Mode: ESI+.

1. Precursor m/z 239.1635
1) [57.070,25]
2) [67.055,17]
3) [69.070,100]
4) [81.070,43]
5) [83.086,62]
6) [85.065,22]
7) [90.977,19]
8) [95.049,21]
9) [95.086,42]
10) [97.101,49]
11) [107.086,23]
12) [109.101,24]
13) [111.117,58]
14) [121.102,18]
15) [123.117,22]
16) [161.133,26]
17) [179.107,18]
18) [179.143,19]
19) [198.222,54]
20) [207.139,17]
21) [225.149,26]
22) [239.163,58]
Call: Mass differences fit CH4O to 207.139, C2H4O2 to 179.143. Small ions: 161.133 C12H17+, 123.117 C9H15+, 121.102 C9H13+, 111.117 C8H15+, 109.101 C8H13+, 107.086 C8H11+, 97.101 C7H13+, 95.086 C7H11+, 95.049 C6H7O+, 85.065 C5H9O+, 83.086 C6H11+, 81.070 C6H9+, 69.070 C5H9+, 67.055 C5H7+, 57.070 C4H9+. RT = 4.6 min

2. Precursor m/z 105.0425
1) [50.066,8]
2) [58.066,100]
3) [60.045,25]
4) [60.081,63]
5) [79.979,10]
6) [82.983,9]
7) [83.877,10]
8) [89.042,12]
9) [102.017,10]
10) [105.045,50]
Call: Tentative composition C4H6N2Na+. This ion alone may not settle the call. RT = 4.7 min

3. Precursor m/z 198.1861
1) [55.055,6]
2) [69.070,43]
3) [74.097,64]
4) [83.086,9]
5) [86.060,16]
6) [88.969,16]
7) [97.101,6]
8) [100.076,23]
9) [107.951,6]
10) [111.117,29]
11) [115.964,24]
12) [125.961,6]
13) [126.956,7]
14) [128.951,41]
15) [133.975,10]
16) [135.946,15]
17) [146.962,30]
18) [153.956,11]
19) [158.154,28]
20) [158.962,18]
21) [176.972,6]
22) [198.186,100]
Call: Ion C12H24NO+, likely [M+H]+ of C12H23NO; structure open. RT = 4.8 min.
Fragment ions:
- 55.055 = C4H7+
- 69.070 = C5H9+
- 74.097 = C4H12N+
- 83.086 = C6H11+
- 86.060 = C4H8NO+
- 97.101 = C7H13+
- 100.076 = C5H10NO+ loss of C7H14
- 111.117 = C8H15+ loss of C4H9NO
- 158.154 = C9H20NO+ loss of C3H4
- 198.186 = C12H24NO+ (precursor)

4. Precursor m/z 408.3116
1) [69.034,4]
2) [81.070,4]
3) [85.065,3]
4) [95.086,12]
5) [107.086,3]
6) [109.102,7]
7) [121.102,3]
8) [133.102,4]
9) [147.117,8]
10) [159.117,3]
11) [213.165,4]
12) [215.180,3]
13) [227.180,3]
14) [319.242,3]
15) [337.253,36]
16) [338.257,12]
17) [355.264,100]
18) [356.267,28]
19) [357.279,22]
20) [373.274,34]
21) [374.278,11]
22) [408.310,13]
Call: Tentatively 7alpha-hydroxy-3-oxo-5beta-cholan-24-oate, CC(CCC(=O)O)C1CCC2C3C(O)CC4CC(=O)CCC4(C)C3CCC12C or a related isomer (C24H38O4, [M+NH4]+). Class: Steroids and steroid derivatives. RT = 5.0 min.
Fragment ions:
- 95.086 = C7H11+
- 109.102 = C8H13+
- 147.117 = C11H15+
- 337.253 = C24H33O+ loss of H9NO3
- 355.264 = C24H35O2+ loss of 2 H2O + NH3
- 373.274 = C24H37O3+ loss of H2O + NH3
- 408.310 = C24H42NO4+ (precursor)
Ranked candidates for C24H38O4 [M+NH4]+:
- 7alpha-hydroxy-3-oxo-5beta-cholan-24-oate, CC(CCC(=O)O)C1CCC2C3C(O)CC4CC(=O)CCC4(C)C3CCC12C 0.41
- 12alpha-hydroxy-3-oxo-5beta-cholan-24-oate, CC(CCC(=O)O)C1CCC2C3CCC4CC(=O)CCC4(C)C3CC(O)C12C 0.24
- 3beta-Hydroxy-11-oxo-5beta-cholan-24-oic Acid, CC(CCC(=O)O)C1CCC2C3CCC4CC(O)CCC4(C)C3C(=O)CC12C 0.06
- CC(CCC(=O)O)C1CCC2C3CC(=O)C4CC(O)CCC4(C)C3CCC12C 0.05
- none of these 0.24

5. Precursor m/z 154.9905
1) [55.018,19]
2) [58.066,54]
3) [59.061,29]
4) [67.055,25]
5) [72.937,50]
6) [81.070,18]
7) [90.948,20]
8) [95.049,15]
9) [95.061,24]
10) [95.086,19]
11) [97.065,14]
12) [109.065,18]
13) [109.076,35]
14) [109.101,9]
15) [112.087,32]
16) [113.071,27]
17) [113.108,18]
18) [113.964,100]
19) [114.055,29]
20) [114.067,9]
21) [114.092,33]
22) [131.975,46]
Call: Likely iron adduct ion: FeC4H7N2O+. A better scan would help confirm this. RT = 5.4 min

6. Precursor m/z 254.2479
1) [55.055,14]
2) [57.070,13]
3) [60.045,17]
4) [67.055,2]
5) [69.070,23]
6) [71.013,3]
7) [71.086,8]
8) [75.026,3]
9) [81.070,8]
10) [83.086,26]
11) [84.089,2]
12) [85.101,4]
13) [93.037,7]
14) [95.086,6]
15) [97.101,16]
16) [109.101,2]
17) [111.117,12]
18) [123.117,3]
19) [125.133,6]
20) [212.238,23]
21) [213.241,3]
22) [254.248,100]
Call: Ion C16H32NO+, likely [M+H]+ of C16H31NO; structure open. RT = 5.6 min.
Fragment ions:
- 55.055 = C4H7+
- 57.070 = C4H9+
- 60.045 = C2H6NO+
- 67.055 = C5H7+
- 69.070 = C5H9+
- 71.086 = C5H11+
- 81.070 = C6H9+
- 83.086 = C6H11+
- 85.101 = C6H13+
- 95.086 = C7H11+
- 97.101 = C7H13+
- 109.101 = C8H13+
- 111.117 = C8H15+
- 123.117 = C9H15+
- 125.133 = C9H17+
- 212.238 = C14H30N+ loss of C2H2O
- 254.248 = C16H32NO+ (precursor)

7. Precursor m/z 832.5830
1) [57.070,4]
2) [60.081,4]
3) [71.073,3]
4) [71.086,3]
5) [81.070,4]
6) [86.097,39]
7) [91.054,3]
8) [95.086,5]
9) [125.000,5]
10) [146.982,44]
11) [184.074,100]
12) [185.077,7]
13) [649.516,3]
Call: Tentative composition C46H84NNaO8P+. Class: Glycerophospholipids. RT = 5.6 min.
Fragment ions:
- 81.070 = C6H9+
- 86.097 = C5H12N+
- 95.086 = C7H11+
- 146.982 = C2H5NaO4P+

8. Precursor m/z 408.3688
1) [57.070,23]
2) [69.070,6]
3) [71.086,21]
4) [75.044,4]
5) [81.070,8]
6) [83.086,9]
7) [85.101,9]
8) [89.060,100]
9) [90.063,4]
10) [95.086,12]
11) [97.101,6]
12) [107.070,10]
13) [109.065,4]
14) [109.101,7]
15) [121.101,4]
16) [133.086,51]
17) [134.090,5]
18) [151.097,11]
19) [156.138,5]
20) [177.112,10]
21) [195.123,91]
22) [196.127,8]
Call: Tentatively 2-[2-[2-(2-tetradecoxyethoxy)ethoxy]ethoxy]ethanol, CCCCCCCCCCCCCCOCCOCCOCCOCCO or a related isomer (C22H46O5, [M+NH4]+). Class: Organooxygen compounds. RT = 5.7 min.
Fragment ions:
- 57.070 = C4H9+
- 69.070 = C5H9+
- 71.086 = C5H11+
- 81.070 = C6H9+
- 83.086 = C6H11+
- 85.101 = C6H13+
- 95.086 = C7H11+
- 97.101 = C7H13+
- 107.070 = C4H11O3+
- 109.065 = C7H9O+
- 109.101 = C8H13+
- 121.101 = C9H13+
- 151.097 = C6H15O4+
- 156.138 = C9H18NO+
- 195.123 = C8H19O5+
Ranked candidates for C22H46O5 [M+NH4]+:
- 2-[2-[2-(2-tetradecoxyethoxy)ethoxy]ethoxy]ethanol, CCCCCCCCCCCCCCOCCOCCOCCOCCO 0.60
- none of these 0.40

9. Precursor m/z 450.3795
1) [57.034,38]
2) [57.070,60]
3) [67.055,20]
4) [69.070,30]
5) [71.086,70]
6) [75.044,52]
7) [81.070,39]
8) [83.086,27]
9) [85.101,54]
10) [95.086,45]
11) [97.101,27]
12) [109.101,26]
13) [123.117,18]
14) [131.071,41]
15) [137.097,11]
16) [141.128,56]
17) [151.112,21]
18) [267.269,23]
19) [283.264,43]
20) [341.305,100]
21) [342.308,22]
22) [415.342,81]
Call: Tentatively 3-(2,3-Dihydroxypropoxy)-2-hydroxypropyl stearate, CCCCCCCCCCCCCCCCCC(=O)OCC(O)COCC(O)CO or a related isomer (C24H48O6, [M+NH4]+). Class: Glycerolipids. RT = 5.8 min.
Fragment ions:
- 57.034 = C3H5O+
- 57.070 = C4H9+
- 67.055 = C5H7+
- 69.070 = C5H9+
- 71.086 = C5H11+
- 75.044 = C3H7O2+
- 81.070 = C6H9+
- 83.086 = C6H11+
- 85.101 = C6H13+
- 95.086 = C7H11+
- 97.101 = C7H13+
- 109.101 = C8H13+
- 123.117 = C9H15+
- 131.071 = C6H11O3+
- 137.097 = C9H13O+
- 141.128 = C9H17O+
- 151.112 = C10H15O+
- 341.305 = C21H41O3+
- 415.342 = C24H47O5+ loss of H2O + NH3
Ranked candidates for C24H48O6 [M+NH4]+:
- 3-(2,3-Dihydroxypropoxy)-2-hydroxypropyl stearate, CCCCCCCCCCCCCCCCCC(=O)OCC(O)COCC(O)CO 0.52
- CCCCCCCCCCCCCCCCCC(=O)OC(CO)COCC(O)CO 0.09
- CC(C)CCCCCCCCCCCCCCC(=O)OCC(O)COCC(O)CO 0.05
- [2-(2,3-dihydroxypropoxy)-3-hydroxypropyl] octadecanoate, CCCCCCCCCCCCCCCCCC(=O)OCC(CO)OCC(O)CO 0.03
- none of these 0.31

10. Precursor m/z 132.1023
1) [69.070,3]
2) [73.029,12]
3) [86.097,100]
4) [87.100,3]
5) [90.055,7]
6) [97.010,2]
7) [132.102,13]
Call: Tentatively Leucine, CC(C)CC(N)C(=O)O or a related isomer (C6H13NO2, [M+H]+). Class: Carboxylic acids and derivatives. RT = 5.8 min.
Fragment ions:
- 73.029 = C3H5O2+ loss of C3H9N
- 86.097 = C5H12N+ loss of CH2O2
- 90.055 = C3H8NO2+ loss of C3H6
- 132.102 = C6H14NO2+ (precursor)
Ranked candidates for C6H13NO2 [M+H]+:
- Leucine, CC(C)CC(N)C(=O)O 0.62
- Isoleucine, CCC(C)C(N)C(=O)O 0.05
- none of these 0.33

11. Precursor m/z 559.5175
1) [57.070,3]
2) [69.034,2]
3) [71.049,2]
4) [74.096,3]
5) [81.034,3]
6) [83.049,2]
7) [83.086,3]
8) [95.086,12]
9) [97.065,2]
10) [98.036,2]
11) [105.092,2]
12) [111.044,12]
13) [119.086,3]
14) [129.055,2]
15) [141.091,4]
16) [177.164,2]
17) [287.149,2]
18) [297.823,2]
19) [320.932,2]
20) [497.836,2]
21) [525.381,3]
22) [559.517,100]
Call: Tentatively N-[2-(hexadecanoylamino)ethyl]hexadecanamide, CCCCCCCCCCCCCCCC(=O)NCCNC(=O)CCCCCCCCCCCCCCC or a related isomer (C34H68N2O2, [M+Na]+). Class: Fatty Acyls. This ion alone may not settle the call. RT = 5.8 min.
Fragment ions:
- 57.070 = C4H9+
- 69.034 = C4H5O+
- 71.049 = C4H7O+
- 74.096 = C4H12N+
- 81.034 = C5H5O+
- 83.049 = C5H7O+
- 83.086 = C6H11+
- 95.086 = C7H11+
- 97.065 = C6H9O+
- 105.092 = C5H13O2+
- 111.044 = C6H7O2+
- 119.086 = C9H11+
- 141.091 = C8H13O2+
- 177.164 = C13H21+
- 559.517 = C34H68N2NaO2+ (precursor)

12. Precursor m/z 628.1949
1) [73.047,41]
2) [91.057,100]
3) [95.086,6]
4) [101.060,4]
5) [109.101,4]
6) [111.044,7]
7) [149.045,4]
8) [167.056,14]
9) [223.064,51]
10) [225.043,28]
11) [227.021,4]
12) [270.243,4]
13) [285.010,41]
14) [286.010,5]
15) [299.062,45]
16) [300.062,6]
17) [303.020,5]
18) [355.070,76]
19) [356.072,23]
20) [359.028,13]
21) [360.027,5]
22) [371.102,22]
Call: Likely siloxane background ion. RT = 5.9 min

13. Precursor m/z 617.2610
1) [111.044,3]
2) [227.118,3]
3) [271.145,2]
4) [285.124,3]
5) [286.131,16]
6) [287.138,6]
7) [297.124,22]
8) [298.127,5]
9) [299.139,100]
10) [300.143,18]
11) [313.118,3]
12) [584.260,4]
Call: Tentative composition C33H37N4O8+. Class: Tetrapyrroles and derivatives. RT = 6.0 min.
Fragment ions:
- 286.131 = C16H18N2O3+•
- 297.124 = C17H17N2O3+
- 299.139 = C17H19N2O3+

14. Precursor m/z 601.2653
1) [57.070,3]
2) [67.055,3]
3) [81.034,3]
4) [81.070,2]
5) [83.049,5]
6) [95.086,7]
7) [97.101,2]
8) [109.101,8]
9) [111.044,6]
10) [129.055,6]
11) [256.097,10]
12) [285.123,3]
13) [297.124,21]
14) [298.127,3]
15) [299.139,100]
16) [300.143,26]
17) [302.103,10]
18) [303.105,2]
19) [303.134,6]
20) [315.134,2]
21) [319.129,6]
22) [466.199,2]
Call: Tentative composition C33H37N4O7+. Class: Tetrapyrroles and derivatives. RT = 6.0 min.
Fragment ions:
- 83.049 = C5H7O+
- 95.086 = C7H11+
- 109.101 = C8H13+
- 111.044 = C6H7O2+
- 129.055 = C6H9O3+
- 256.097 = C15H14NO3+
- 297.124 = C17H17N2O3+
- 299.139 = C17H19N2O3+
- 302.103 = C16H16NO5+
- 303.134 = C16H19N2O4+
- 319.129 = C16H19N2O5+
Ranked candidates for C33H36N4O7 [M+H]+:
- C=CC1=C(C)C(=O)NC1=Cc1[nH]c(CC2=C(CCC(=O)O)C3(C)OC4(C=C3N2)NC(=O)C(C=C)=C4C)c(CCC(=O)O)c1C 0.04
- C=CC1=C(C)C(=Cc2[nH]c(CC3=C(CCC(=O)O)C4(C)OC5(C=C4N3)NC(=O)C(C)=C5C=C)c(CCC(=O)O)c2C)NC1=O 0.04
- C=CC1=C(C)C(=Cc2[nH]c(Cc3[nH]c(C=C4NC(=O)C(C)=C4C=C)c(C)c3CCC(=O)O)c(CCC(=O)O)c2C)N(O)C1=O 0.03
- C=CC1=C(C)C(=Cc2[nH]c(Cc3[nH]c(C=C4NC(=O)C(C)=C4C=C)c(C)c3CCC(=O)O)c(CCC(=O)O)c2C)[NH+]([O-])C1=O 0.03
- none of these 0.86

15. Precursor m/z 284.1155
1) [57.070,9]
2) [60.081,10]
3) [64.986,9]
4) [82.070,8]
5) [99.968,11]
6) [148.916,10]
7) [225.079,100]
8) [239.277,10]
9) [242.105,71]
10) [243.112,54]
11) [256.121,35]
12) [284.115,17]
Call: Mass differences fit CO to 256.121, C2H2O to 242.105. Small ions: 60.081 C3H10N+, 57.070 C4H9+. RT = 6.0 min

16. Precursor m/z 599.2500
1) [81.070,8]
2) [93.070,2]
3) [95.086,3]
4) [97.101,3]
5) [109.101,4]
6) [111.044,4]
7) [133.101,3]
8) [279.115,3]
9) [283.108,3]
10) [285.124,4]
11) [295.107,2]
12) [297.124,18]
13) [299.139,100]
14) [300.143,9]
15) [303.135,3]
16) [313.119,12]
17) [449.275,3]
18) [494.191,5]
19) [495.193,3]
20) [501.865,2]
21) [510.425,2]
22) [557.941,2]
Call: Tentative composition C33H35N4O7+. RT = 6.0 min.
Fragment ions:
- 81.070 = C6H9+
- 109.101 = C8H13+
- 285.124 = C16H17N2O3+
- 297.124 = C17H17N2O3+
- 299.139 = C17H19N2O3+
- 313.119 = C17H17N2O4+

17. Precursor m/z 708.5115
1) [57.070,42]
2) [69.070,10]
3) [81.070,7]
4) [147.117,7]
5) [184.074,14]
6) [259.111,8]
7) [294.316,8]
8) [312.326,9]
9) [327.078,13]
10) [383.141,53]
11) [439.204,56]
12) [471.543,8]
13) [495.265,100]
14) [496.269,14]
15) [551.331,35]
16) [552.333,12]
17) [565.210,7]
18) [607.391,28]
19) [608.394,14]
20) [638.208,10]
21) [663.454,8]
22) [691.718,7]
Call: Small ions: 147.117 C11H15+, 81.070 C6H9+, 69.070 C5H9+, 57.070 C4H9+. RT = 6.0 min

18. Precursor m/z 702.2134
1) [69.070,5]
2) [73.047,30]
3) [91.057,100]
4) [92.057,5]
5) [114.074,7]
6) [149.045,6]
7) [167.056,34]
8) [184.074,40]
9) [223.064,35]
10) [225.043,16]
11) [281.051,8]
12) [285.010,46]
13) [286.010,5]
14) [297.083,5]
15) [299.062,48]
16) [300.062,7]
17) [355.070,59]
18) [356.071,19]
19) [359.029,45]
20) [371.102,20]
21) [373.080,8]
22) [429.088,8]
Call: Likely siloxane background ion. RT = 6.0 min

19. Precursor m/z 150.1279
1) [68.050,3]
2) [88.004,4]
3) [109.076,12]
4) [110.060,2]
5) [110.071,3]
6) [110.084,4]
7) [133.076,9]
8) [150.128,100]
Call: Composition C10H16N+; not identified further. RT = 6.1 min

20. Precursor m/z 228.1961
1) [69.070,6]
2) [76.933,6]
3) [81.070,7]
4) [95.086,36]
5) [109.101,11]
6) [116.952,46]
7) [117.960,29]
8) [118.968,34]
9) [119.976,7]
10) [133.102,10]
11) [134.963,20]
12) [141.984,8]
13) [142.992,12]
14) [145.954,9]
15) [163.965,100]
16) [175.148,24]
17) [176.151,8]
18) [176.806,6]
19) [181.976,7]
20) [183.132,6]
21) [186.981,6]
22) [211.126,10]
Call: Tentative composition C13H26NO2+. Much of the strong signal is not assigned to this ion. RT = 6.2 min

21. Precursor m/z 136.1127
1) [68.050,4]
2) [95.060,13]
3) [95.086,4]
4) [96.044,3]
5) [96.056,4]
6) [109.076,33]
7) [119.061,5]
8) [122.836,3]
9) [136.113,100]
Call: Tentative composition C9H14N+. A better scan would help confirm this. RT = 6.2 min

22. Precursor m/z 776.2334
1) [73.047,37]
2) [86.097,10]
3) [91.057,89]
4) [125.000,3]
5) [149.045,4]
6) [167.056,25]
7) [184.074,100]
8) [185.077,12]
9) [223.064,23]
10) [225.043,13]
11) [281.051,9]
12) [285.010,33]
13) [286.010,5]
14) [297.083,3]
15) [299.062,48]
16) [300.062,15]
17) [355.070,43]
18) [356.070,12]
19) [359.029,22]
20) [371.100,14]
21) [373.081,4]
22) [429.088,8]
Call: Likely siloxane background ion. RT = 6.3 min

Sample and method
Organism: Mus musculus
Instrument: Q Exactive
Sample metadata: material: blood plasma; time: 10 weeks
Title: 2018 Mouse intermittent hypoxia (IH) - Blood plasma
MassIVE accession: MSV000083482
